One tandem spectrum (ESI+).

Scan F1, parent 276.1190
(72.0450,18) C3H6NO+
(73.0290,100) C3H5O2+
(90.0552,20) C3H8NO2+ loss of C7H10N2O4
(155.9778,5)
(204.0972,13)
(217.1660,49)
(276.1190,98) C10H18N3O6+ (precursor)
Ion formula C10H18N3O6+; adduct and structure open. This scan alone may not settle the call. Estimated probability 0.94. RT = 12.3 min

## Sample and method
Source given for the study: environmental samples
Mass spectrometer: Q Exactive
Study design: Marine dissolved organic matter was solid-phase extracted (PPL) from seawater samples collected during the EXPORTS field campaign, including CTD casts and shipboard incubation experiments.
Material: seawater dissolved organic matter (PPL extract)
Setting: CTD cast seawater
Method: LC-MS/MS positive mode, Q Exactive
Dataset: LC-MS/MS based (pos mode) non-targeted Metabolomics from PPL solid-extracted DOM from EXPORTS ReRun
Tags: dom, EXPORTS, Marine Metabolomics
MassIVE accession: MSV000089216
